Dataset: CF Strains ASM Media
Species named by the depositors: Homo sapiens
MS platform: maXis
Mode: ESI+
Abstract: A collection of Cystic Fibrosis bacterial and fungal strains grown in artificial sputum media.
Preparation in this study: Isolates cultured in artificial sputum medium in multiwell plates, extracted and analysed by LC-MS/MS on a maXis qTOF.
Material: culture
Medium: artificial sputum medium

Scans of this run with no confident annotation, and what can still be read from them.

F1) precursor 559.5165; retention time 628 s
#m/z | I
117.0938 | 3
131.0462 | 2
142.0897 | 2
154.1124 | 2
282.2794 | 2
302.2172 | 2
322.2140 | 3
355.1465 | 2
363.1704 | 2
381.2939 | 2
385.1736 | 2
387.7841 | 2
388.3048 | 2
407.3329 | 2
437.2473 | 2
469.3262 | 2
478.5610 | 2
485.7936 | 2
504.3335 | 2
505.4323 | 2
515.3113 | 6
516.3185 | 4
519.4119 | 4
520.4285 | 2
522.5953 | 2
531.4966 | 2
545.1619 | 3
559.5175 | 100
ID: Tentative composition C34H68N2NaO2+. Another ion of the same compound would help confirm this.

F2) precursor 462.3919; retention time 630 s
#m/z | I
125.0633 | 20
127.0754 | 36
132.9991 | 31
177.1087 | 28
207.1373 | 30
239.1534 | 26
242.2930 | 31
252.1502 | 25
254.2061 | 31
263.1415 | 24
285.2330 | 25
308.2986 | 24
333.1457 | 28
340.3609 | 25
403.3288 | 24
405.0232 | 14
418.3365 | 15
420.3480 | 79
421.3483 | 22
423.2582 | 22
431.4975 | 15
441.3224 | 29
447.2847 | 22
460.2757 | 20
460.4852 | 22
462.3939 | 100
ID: Tentative composition C27H53NNaO3+. Another ion of the same compound would help confirm this. Much of the strong signal is not assigned to this ion.

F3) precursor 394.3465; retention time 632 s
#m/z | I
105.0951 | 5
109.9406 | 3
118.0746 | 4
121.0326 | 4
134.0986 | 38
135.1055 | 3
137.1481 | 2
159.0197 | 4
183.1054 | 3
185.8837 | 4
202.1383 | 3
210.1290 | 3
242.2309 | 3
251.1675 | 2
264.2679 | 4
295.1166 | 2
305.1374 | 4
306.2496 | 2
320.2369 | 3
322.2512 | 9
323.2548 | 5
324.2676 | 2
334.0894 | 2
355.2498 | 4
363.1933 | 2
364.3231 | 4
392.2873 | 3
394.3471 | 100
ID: C28H44N+; most likely C28H43N as [M+H]+. No structure assigned.

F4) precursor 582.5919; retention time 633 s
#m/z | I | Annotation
138.9066 | 12 | 
149.0953 | 12 | C10H13O+
163.1496 | 12 | 
195.1596 | 9 | 
201.1531 | 14 | 
237.0980 | 12 | 
240.2642 | 13 | 
264.2647 | 10 | 
271.2710 | 12 | 
281.2953 | 79 | C18H37N2+
282.2780 | 100 | C18H36NO+
283.2839 | 21 | 
299.3069 | 69 | C18H39N2O+
310.3051 | 9 | 
329.2421 | 20 | 
353.2835 | 12 | 
359.2001 | 11 | 
451.0127 | 10 | 
500.3818 | 11 | 
519.5170 | 12 | 
520.5687 | 13 | 
541.1039 | 10 | 
541.3121 | 13 | 
559.8755 | 11 | 
579.4933 | 12 | 
580.4699 | 11 | 
580.5423 | 12 | 
580.6136 | 11 | 
ID: Tentative composition C36H76N3O2+. Another ion of the same compound would help confirm this. Estimated probability 0.88.

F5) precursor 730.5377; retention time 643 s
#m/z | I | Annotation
95.0861 | 14 | C7H11+
120.9673 | 23 | C2H2O4P+
146.9828 | 13 | 
184.0053 | 13 | 
184.0751 | 100 | C12H10NO+
186.0793 | 16 | 
206.1404 | 12 | C9H20NO4+
209.0818 | 13 | C11H13O4+
215.1653 | 23 | C12H23O3+
235.1741 | 12 | 
266.3342 | 12 | 
273.2133 | 13 | 
296.2007 | 14 | 
306.2781 | 13 | C20H36NO+
327.2045 | 14 | 
328.3165 | 13 | 
339.2877 | 15 | C21H39O3+
372.2432 | 15 | 
407.3033 | 13 | 
535.3774 | 13 | C28H56O7P+
589.5189 | 66 | C38H69O4+
590.5255 | 46 | C34H73NO4P+
615.4937 | 35 | 
687.4316 | 19 | 
710.4921 | 13 | 
727.4697 | 21 | 
728.4661 | 21 | 
728.6428 | 12 | 
ID: Tentative composition C40H77NO8P+. Estimated probability 0.90.

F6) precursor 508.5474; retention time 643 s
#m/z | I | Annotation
83.0885 | 1 | 
84.0844 | 2 | 
88.0769 | 1 | C4H10NO+
88.0919 | 2 | 
91.9142 | 1 | 
102.0950 | 3 | 
109.1067 | 1 | 
136.1215 | 1 | 
145.1393 | 2 | 
186.1852 | 2 | C11H24NO+
222.1897 | 2 | 
239.2338 | 2 | 
254.2503 | 1 | 
254.2869 | 3 | 
255.2473 | 1 | 
256.2654 | 15 | C16H34NO+
257.2685 | 2 | 
257.2998 | 1 | 
284.2943 | 9 | C18H38NO+
340.3568 | 1 | C22H46NO+
357.3199 | 2 | 
363.3042 | 2 | 
380.1354 | 2 | 
401.7264 | 1 | 
424.4582 | 2 | 
505.4639 | 2 | 
506.5161 | 1 | 
508.5478 | 100 | C34H70NO+ (precursor)
ID: C34H70NO+; most likely C34H69NO as [M+H]+. No structure assigned. Estimated probability 0.74.
Possible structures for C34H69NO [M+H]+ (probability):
- N-octadecylhexadecanamide, CCCCCCCCCCCCCCCCCCNC(=O)CCCCCCCCCCCCCCC (0.38)
- N-hexadecyloctadecanamide, CCCCCCCCCCCCCCCCCC(=O)NCCCCCCCCCCCCCCCC (0.19)
- not listed (0.43)

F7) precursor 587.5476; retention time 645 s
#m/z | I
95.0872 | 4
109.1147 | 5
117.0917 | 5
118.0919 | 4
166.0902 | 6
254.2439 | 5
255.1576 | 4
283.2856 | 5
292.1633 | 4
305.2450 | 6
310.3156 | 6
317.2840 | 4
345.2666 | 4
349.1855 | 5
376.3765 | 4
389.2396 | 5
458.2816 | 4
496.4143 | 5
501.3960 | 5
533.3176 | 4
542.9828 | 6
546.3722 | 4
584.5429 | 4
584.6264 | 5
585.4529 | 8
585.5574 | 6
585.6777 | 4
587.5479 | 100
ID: The ion is C36H72N2NaO2+. Another ion of the same compound would help confirm this.

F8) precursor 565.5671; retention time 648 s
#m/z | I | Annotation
121.1027 | 9 | 
140.0734 | 9 | 
157.1279 | 7 | 
174.2107 | 9 | 
191.1429 | 8 | C13H19O+
217.1952 | 8 | C16H25+
220.0432 | 8 | 
281.1052 | 9 | 
281.2185 | 9 | 
281.2938 | 10 | C18H37N2+
282.2790 | 100 | C18H36NO+
283.2814 | 32 | 
283.3560 | 8 | 
284.2951 | 17 | C18H38NO+
299.3053 | 33 | C18H39N2O+
300.3083 | 9 | 
301.9720 | 10 | 
309.3240 | 19 | C20H41N2+
310.3120 | 61 | C20H40NO+
311.3148 | 19 | 
327.3387 | 15 | C20H43N2O+
467.2488 | 10 | 
478.5221 | 9 | 
522.5708 | 9 | 
545.5615 | 8 | 
563.3683 | 12 | 
563.4701 | 7 | 
565.5657 | 12 | C36H73N2O2+ (precursor)
ID: Tentative composition C36H73N2O2+. Estimated probability 0.58.
Possible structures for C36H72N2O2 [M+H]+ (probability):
- N-[2-(hexadecanoylamino)ethyl]octadecanamide, CCCCCCCCCCCCCCCCCC(=O)NCCNC(=O)CCCCCCCCCCCCCCC (0.19)
- N-[4-(hexadecanoylamino)butyl]hexadecanamide, CCCCCCCCCCCCCCCC(=O)NCCCCNC(=O)CCCCCCCCCCCCCCC (0.08)
- not listed (0.73)

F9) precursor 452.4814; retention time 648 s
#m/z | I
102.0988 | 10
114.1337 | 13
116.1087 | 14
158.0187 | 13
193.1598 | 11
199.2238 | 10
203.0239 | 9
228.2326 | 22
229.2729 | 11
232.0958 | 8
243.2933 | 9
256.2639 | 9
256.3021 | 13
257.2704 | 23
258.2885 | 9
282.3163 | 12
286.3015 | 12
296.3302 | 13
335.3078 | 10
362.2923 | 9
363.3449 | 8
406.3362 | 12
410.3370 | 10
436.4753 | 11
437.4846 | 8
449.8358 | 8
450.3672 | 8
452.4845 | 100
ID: Tentative composition C30H62NO+. A better scan would help confirm this.

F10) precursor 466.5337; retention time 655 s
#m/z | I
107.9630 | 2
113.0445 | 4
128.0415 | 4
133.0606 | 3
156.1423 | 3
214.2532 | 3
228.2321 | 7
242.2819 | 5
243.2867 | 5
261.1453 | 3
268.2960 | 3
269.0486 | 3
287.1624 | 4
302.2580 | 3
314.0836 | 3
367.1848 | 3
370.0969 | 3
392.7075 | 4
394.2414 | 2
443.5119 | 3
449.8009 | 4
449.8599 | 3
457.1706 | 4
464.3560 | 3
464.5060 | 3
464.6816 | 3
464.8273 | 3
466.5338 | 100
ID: Tentative composition C32H68N+.

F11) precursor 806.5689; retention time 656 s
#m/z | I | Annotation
118.0877 | 7 | 
124.9989 | 6 | C2H6O4P+
131.0327 | 7 | C5H7O4+
145.0887 | 6 | 
146.9835 | 35 | C4H4O4P+
166.0904 | 8 | 
184.0753 | 100 | C12H10NO+
190.0837 | 8 | 
264.2650 | 7 | 
309.1930 | 7 | 
310.0219 | 7 | 
313.2890 | 8 | C23H37+
478.3487 | 6 | 
497.4741 | 6 | C35H61O+
503.3304 | 6 | C30H48O4P+
524.3951 | 7 | 
558.3814 | 7 | 
600.5160 | 6 | 
606.0086 | 6 | 
623.4938 | 11 | 
625.5093 | 9 | 
645.5358 | 7 | 
725.5439 | 11 | C42H78O7P+
745.4511 | 7 | 
747.4956 | 7 | C43H72O8P+
748.5065 | 9 | 
749.4955 | 6 | 
787.5493 | 6 | 
ID: C46H81NO8P+; most likely C46H80NO8P as [M+H]+. No structure assigned. Estimated probability 0.81.

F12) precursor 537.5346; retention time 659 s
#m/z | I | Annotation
51.9784 | 6 | 
83.8765 | 7 | 
114.8441 | 6 | 
162.0824 | 6 | 
171.1025 | 8 | 
188.8249 | 6 | 
198.0947 | 7 | 
254.2835 | 6 | C17H36N+
256.2632 | 5 | C16H34NO+
264.2679 | 11 | C18H34N+
271.2809 | 6 | 
281.2963 | 19 | C18H37N2+
281.3519 | 5 | 
282.2810 | 100 | C18H36NO+
283.2828 | 22 | 
283.3359 | 5 | C20H43+
284.2951 | 16 | C18H38NO+
295.9196 | 5 | 
299.3026 | 23 | 
300.3128 | 5 | 
310.3160 | 6 | 
319.2203 | 5 | 
381.8066 | 5 | 
390.9929 | 5 | 
447.3601 | 5 | 
464.5114 | 5 | 
534.3373 | 5 | 
534.5625 | 7 | 
ID: Tentative composition C34H69N2O2+. Estimated probability 0.53.
Possible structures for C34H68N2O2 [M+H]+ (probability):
- N-[2-(hexadecanoylamino)ethyl]hexadecanamide, CCCCCCCCCCCCCCCC(=O)NCCNC(=O)CCCCCCCCCCCCCCC (0.20)
- 2-hexyl-N-[2-(2-hexyldecanoylamino)ethyl]decanamide, CCCCCCCCC(CCCCCC)C(=O)NCCNC(=O)C(CCCCCC)CCCCCCCC (0.03)
- not listed (0.77)

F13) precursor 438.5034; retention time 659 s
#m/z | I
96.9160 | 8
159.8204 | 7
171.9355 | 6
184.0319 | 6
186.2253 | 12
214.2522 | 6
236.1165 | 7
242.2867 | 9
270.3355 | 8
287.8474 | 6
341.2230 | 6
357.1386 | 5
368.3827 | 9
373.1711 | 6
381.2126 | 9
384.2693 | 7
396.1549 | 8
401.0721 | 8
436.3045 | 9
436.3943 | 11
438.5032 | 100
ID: Tentative composition C30H64N+. A better scan would help confirm this.

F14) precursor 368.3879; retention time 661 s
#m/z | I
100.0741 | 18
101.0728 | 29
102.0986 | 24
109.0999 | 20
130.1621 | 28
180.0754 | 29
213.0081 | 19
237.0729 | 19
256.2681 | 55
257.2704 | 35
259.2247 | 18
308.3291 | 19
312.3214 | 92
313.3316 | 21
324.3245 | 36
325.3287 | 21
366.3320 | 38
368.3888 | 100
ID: Tentative composition C24H50NO+. A better scan would help confirm this.

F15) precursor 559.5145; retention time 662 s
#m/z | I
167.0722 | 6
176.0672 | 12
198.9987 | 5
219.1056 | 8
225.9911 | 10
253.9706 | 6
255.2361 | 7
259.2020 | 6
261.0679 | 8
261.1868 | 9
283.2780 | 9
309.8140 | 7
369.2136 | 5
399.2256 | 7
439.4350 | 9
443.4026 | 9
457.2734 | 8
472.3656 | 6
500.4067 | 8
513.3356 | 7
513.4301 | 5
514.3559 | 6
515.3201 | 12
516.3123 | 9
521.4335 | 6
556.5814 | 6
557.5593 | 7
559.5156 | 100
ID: Tentative composition C34H68N2NaO2+. Another ion of the same compound would help confirm this.

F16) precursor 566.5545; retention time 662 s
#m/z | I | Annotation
121.0996 | 7 | 
152.1711 | 8 | 
153.0748 | 7 | 
181.0849 | 8 | 
191.1833 | 8 | 
252.2686 | 34 | C17H34N+
264.2694 | 100 | C18H34N+
264.3323 | 7 | 
265.2708 | 18 | 
266.2710 | 13 | 
281.2946 | 11 | 
282.2772 | 96 | C18H36NO+
282.3136 | 13 | C19H40N+
283.2761 | 16 | 
284.2928 | 14 | C18H38NO+
299.3008 | 26 | 
300.2892 | 15 | C18H38NO2+
307.2581 | 7 | 
309.3241 | 12 | 
310.3126 | 29 | C20H40NO+
311.2221 | 9 | 
311.3085 | 17 | 
328.3362 | 10 | 
338.3856 | 7 | 
517.3312 | 9 | 
547.5437 | 7 | 
563.3358 | 8 | 
564.6120 | 16 | 
ID: A weak lead: Cer 36:1;O2, C36H71NO3, [M+H]+. Estimated probability 0.54.

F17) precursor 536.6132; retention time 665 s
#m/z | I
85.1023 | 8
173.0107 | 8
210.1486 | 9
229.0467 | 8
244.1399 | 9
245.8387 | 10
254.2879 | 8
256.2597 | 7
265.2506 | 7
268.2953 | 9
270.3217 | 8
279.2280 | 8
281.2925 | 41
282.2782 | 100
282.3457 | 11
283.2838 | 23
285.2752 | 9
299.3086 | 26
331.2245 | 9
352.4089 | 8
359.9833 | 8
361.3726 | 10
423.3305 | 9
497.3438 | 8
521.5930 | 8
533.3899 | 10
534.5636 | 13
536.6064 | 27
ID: Tentative composition C37H78N+. Much of the strong signal is not assigned to this ion.

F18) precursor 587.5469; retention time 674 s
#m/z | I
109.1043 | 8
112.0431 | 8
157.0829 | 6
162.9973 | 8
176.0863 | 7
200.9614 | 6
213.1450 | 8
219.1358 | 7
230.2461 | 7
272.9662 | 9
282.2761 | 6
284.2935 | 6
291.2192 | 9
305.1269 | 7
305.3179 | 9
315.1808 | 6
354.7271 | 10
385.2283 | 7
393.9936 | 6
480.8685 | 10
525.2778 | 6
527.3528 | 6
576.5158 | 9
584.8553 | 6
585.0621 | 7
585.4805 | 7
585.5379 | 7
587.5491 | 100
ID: Tentative composition C36H72N2NaO2+. Another ion of the same compound would help confirm this.

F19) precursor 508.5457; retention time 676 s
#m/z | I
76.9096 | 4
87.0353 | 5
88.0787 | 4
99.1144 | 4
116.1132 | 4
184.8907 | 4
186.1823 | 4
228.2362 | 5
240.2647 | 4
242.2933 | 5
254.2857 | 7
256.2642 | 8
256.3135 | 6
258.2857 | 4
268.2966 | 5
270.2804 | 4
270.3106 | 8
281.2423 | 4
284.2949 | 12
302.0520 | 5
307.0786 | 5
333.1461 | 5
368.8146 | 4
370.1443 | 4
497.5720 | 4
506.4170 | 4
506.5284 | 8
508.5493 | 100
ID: Tentative composition C34H70NO+.
